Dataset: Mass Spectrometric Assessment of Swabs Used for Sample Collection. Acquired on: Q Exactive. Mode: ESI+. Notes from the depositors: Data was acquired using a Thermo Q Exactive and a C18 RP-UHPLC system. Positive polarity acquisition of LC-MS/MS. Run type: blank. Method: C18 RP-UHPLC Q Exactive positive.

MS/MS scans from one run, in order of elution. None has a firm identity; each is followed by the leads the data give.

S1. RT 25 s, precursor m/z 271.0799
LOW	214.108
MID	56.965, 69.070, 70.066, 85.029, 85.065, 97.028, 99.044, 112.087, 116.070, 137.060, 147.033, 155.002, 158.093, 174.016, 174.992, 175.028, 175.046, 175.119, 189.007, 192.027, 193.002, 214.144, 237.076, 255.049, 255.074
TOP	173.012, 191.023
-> Fragments with one fitting formula: 116.070 C5H10NO2+, 112.087 C5H10N3+, 99.044 C5H7O2+, 97.028 C5H5O2+, 85.065 C5H9O+, 85.029 C4H5O2+, 70.066 C4H8N+, 69.070 C5H9+. Often a marker: 70.066 (proline immonium); isomers are possible. No confident formula. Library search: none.

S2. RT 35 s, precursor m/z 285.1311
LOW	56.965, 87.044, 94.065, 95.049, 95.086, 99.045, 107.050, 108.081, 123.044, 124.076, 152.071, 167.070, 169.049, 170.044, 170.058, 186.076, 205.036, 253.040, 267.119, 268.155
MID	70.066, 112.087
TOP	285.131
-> Fragments with one fitting formula: 152.071 C8H10NO2+, 124.076 C7H10NO+, 112.087 C5H10N3+, 108.081 C7H10N+, 107.050 C7H7O+, 99.045 C5H7O2+, 95.086 C7H11+, 95.049 C6H7O+, 94.065 C6H8N+, 87.044 C4H7O2+, 70.066 C4H8N+. Often a marker: 70.066 (proline immonium); isomers are possible. Candidate ion formulas, none certain: C10H17N6O4+ 0.37. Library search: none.

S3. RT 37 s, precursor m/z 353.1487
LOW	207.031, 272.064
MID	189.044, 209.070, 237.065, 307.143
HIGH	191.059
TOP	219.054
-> Mass differences fit CH2O2 to 307.143. Candidate ion formulas, none certain: C12H25N4O6S+ 0.23. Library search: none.

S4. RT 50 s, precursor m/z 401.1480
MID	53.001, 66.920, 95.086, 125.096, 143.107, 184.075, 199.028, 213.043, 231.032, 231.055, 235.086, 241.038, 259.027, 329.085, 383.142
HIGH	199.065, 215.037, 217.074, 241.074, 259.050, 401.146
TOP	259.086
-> Fragments with one fitting formula: 143.107 C8H15O2+, 95.086 C7H11+. Candidate ion formulas, none certain: C16H25N4O6S+ 0.10. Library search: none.

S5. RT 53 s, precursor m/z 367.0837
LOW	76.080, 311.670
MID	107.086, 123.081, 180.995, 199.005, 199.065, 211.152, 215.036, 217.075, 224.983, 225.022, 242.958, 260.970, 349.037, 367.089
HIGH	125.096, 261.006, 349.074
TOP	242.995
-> Mass differences fit H2O to 349.074. Fragments with one fitting formula: 125.096 C8H13O+, 123.081 C8H11O+, 107.086 C8H11+. No confident formula. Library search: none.

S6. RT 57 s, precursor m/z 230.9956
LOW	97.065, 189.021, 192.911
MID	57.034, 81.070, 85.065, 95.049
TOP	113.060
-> Fragments with one fitting formula: 95.049 C6H7O+, 57.034 C3H5O+. No confident formula. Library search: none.

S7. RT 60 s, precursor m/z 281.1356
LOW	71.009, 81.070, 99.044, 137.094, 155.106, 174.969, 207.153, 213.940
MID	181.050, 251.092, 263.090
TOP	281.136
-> Fragments with one fitting formula: 99.044 C5H7O2+, 81.070 C6H9+. No confident formula. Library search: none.

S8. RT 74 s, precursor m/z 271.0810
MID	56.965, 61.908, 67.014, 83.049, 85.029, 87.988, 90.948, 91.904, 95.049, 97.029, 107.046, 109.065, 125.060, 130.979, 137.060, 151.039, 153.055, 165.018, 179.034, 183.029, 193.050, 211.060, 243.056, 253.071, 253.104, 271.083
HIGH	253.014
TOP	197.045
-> Ion C12H15O7+, likely [M+H]+ of C12H14O7; structure open. Estimated probability 0.72.
Assigned peaks: 83.049 C5H7O+ | 85.029 C4H5O2+ | 95.049 C6H7O+ | 97.029 C5H5O2+ | 109.065 C7H9O+ | 125.060 C7H9O2+ | 137.060 C8H9O2+ | 151.039 C8H7O3+ | 153.055 C8H9O3+ | 165.018 C8H5O4+ | 179.034 C9H7O4+ loss of C3H8O3 | 183.029 C8H7O5+ loss of C4H8O2 | 193.050 C10H9O4+ loss of C2H6O3 | 197.045 C9H9O5+ loss of C3H6O2 | 211.060 C10H11O5+ loss of C2H4O2 | 253.071 C12H13O6+ loss of H2O | 271.083 precursor
